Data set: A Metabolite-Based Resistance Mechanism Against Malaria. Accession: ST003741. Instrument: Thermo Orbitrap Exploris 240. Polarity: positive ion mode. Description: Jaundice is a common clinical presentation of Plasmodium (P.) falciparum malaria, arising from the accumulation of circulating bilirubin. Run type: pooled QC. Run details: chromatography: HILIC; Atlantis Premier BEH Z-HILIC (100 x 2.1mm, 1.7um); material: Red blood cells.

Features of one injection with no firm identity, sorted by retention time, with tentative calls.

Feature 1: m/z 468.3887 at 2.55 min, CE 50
{"mz": [89.0595, 152.0552, 60.0568, 160.9946, 154.9301], "intensity": [100, 71, 55, 49, 48], "annotation": ["", "C4H10NO5+", "", "", ""]}
Call: Best ion formula, uncertain: C24H54NO7+. This scan alone may not settle the call. (p = 0.69)

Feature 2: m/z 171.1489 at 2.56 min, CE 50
{"mz": [72.0444, 46.0651, 89.0710, 171.1501, 135.0634, 83.0858, 153.0746, 55.0544, 111.1512, 56.0050], "intensity": [100, 91, 84, 63, 44, 43, 36, 35, 21, 18], "annotation": ["C3H6NO+ (loss of C6H13N)", "C2H8N+", "C3H9N2O+ (loss of C6H10)", "C9H19N2O+ precursor", "", "C6H11+ from *C1CCCCC1", "", "C4H7+", "", ""]}
Call: [M+H]+ of C9H18N2O, probably 3-Cyclohexyl-1,1-dimethylurea, CN(C)C(=O)NC1CCCCC1. Likely class: Organic carbonic acids and derivatives. (p = 0.90).
Structure candidates for C9H18N2O [M+H]+, most likely first: 0.90 3-Cyclohexyl-1,1-dimethylurea, CN(C)C(=O)NC1CCCCC1; 0.10 none of these

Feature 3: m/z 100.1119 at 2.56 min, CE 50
{"mz": [100.1121, 55.0544, 83.0856, 44.0494], "intensity": [100, 22, 13, 10], "annotation": ["C6H14N+ precursor", "C4H7+ (loss of C2H7N)", "C6H11+ (loss of NH3)", "C2H6N+ (loss of C4H8)"]}
Call: Ion C6H14N+, likely [M+H]+ of C6H13N; structure open. (p = 0.88).
Structure candidates for C6H13N [M+H]+, most likely first: 0.16 Cyclohexylamine, NC1CCCCC1; 0.07 CC1CCCCN1; 0.77 none of these

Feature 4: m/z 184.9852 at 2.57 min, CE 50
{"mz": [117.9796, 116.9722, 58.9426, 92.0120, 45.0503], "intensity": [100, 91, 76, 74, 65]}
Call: Likely inorganic or metal-containing ion. (p = 0.65)

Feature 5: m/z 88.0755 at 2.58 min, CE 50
{"mz": [88.0756, 70.0650, 43.0177, 52.0009, 81.0743], "intensity": [100, 24, 22, 14, 11], "annotation": ["C4H10NO+ precursor", "C4H8N+ (loss of H2O)", "C2H3O+ (loss of C2H7N)", "", ""]}
Call: Ion C4H10NO+, likely [M+H]+ of C4H9NO; structure open. (p = 0.83).
Structure candidates for C4H9NO [M+H]+, most likely first: 0.32 2-(1-Aziridinyl)ethanol, OCCN1CC1; 0.04 (1-methylaziridin-2-yl)methanol, CN1CC1CO; 0.04 3-aminobut-3-en-2-ol, C=C(N)C(C)O; 0.60 none of these

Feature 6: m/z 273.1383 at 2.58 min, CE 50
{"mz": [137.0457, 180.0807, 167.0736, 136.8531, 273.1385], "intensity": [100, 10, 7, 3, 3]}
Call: The ion is C19H17N2+. This scan alone may not settle the call. Much of the strong signal is not assigned to this ion. The spectrum may be mixed.

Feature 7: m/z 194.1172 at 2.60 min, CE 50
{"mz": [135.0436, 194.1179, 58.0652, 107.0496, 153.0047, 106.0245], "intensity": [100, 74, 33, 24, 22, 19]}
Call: Precursor loses C3H9N to 135.0436. Fragments with one fitting formula: 58.0652 C3H8N+.

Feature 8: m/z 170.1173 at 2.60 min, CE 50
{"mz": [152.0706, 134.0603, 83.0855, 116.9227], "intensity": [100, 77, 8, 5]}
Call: Best ion formula, uncertain: C9H16NO2+. This scan alone may not settle the call. Much of the strong signal is not assigned to this ion. The spectrum may be mixed.
